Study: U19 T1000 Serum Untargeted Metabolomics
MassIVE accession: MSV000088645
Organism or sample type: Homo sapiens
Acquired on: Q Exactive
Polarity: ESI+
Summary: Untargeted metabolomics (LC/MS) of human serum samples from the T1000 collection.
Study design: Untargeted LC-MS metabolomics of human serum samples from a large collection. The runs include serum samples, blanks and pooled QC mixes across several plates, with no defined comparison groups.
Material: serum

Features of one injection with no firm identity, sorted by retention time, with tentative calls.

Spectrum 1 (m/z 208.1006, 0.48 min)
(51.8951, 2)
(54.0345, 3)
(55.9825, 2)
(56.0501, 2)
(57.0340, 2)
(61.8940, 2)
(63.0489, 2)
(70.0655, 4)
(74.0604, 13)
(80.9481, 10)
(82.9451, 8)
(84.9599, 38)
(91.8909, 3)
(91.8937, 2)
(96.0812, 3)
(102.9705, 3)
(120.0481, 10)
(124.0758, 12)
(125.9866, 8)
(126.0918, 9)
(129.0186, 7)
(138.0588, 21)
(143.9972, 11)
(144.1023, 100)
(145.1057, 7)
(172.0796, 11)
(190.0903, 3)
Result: Ion formula probably C8H18NO3S+. (p = 0.55).
Annotated peaks: 70.0655: C4H8N+; 74.0604: C3H8NO+; 120.0481: C4H10NOS+ (loss of C4H8O2); 124.0758: C7H10NO+ (loss of CH8O2S); 126.0918: C7H12NO+ (loss of CH6O2S); 138.0588: C4H12NO2S+ (loss of C4H6O); 144.1023: C7H14NO2+ (loss of CH4OS); 172.0796: C8H14NOS+ (loss of 2 H2O)

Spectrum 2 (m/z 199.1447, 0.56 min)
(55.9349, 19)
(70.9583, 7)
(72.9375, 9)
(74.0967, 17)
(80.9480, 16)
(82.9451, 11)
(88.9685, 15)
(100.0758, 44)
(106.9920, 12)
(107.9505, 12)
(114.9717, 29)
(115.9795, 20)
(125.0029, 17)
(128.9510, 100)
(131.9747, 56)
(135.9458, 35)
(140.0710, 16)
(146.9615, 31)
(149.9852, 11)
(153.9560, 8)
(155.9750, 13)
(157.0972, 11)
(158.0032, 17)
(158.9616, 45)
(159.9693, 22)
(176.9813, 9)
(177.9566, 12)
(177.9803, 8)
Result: Ion formula probably C10H19N2O2+. This spectrum alone may not be enough to confirm it. Much of the strong signal is not assigned to this ion.

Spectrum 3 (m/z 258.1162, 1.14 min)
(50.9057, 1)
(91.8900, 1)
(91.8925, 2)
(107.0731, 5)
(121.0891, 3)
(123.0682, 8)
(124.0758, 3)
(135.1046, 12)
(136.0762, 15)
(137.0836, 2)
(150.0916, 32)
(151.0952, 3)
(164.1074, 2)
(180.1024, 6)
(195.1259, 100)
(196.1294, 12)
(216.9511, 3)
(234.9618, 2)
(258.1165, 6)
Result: Ion C12H20NO3S+, likely [M+H]+ of C12H19NO3S; structure open. (p = 0.86).
Candidates for C12H19NO3S [M+H]+, with the chance of each: 0.28 COCCCOc1ccnc(CS(C)=O)c1C; 0.72 something else
Annotated peaks: 135.1046: C9H13N+•; 136.0762: C8H10NO+; 150.0916: C9H12NO+; 180.1024: C10H14NO2+ (loss of C2H6OS); 195.1259: C11H17NO2+•; 258.1165: precursor

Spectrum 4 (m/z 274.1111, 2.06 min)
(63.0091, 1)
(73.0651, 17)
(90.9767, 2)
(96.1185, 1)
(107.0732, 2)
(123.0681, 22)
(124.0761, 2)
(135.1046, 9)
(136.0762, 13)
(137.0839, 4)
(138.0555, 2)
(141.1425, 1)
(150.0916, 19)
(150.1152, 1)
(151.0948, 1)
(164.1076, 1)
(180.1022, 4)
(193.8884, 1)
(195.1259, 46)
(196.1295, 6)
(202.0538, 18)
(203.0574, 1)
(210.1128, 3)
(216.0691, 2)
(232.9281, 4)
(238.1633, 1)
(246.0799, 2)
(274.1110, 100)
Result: Ion C12H20NO4S+, likely [M+H]+ of C12H19NO4S; structure open. (p = 0.76).
Candidates for C12H19NO4S [M+H]+, with the chance of each: 0.48 COCCCOc1ccnc(CS(C)(=O)=O)c1C; 0.52 something else
Annotated peaks: 73.0651: C4H9O+; 123.0681: C7H9NO+•; 135.1046: C9H13N+•; 136.0762: C8H10NO+; 138.0555: C7H8NO2+; 150.0916: C9H12NO+; 180.1022: C10H14NO2+ (loss of C2H6O2S); 195.1259: C11H17NO2+•; 202.0538: C8H12NO3S+ (loss of C4H8O); 210.1128: C11H16NO3+ (loss of CH4OS); 216.0691: C9H14NO3S+ (loss of C3H6O); 274.1110: precursor

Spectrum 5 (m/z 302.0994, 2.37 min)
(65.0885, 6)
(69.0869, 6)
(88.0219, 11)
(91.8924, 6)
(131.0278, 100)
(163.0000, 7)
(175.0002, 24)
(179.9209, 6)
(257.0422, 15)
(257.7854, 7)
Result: Ion C12H20N3O2S2+, likely [M+H]+ of C12H19N3O2S2; structure open. (p = 0.71).
Annotated peaks: 88.0219: C3H6NS+; 131.0278: C4H7N2OS+; 163.0000: C4H7N2OS2+; 175.0002: C5H7N2OS2+; 257.0422: C10H13N2O2S2+ (loss of C2H7N)

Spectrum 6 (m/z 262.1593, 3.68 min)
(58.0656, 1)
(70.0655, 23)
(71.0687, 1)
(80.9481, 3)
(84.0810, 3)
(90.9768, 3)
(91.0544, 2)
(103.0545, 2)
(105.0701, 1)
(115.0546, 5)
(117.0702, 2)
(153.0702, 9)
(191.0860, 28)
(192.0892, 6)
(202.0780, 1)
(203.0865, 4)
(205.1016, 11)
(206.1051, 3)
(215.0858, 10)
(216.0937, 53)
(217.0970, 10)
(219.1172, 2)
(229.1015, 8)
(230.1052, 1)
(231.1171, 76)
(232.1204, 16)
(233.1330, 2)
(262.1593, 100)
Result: [M+H]+ of C19H19N; a weak lead is Norcyclobenzaprine, CNCCC=C1c2ccccc2C=Cc2ccccc21 or something close to it. Class: Dibenzocycloheptenes. (p = 0.67).
Candidates for C19H19N [M+H]+, with the chance of each: 0.36 Norcyclobenzaprine, CNCCC=C1c2ccccc2C=Cc2ccccc21; 0.10 CNCCC=C1C=c2ccccc2=Cc2ccccc21; 0.06 CNCC=CC12CC(c3ccccc31)c1ccccc12; 0.48 something else
Annotated peaks: 70.0655: C4H8N+; 115.0546: C9H7+; 153.0702: C12H9+; 191.0860: C15H11+ (loss of C4H9N); 203.0865: C16H11+ (loss of C3H9N); 205.1016: C16H13+ (loss of C3H7N); 216.0937: C17H12+•; 231.1171: C18H15+ (loss of CH5N); 262.1593: precursor

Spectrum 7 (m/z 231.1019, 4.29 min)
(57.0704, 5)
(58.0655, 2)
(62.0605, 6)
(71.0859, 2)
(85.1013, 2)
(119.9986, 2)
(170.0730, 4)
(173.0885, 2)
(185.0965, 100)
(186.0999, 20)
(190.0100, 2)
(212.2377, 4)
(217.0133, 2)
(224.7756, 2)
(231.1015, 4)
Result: Ion C14H15O3+, likely [M+H]+ of C14H14O3; structure open. Class: Naphthalenes. This scan alone may not settle the call. (p = 0.93).
Annotated peaks: 57.0704: C4H9+; 185.0965: C13H13O+ (loss of CH2O2); 231.1015: precursor

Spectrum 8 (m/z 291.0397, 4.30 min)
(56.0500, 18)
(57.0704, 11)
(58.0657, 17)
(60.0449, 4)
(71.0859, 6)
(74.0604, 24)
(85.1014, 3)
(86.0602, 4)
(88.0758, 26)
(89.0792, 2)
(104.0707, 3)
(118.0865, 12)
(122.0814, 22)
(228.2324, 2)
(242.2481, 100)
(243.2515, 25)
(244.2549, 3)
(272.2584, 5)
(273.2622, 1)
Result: Fragments with one fitting formula: 88.0758 C4H10NO+, 74.0604 C3H8NO+, 71.0859 C5H11+, 58.0657 C3H8N+, 57.0704 C4H9+, 56.0500 C3H6N+. Formula: undetermined. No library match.
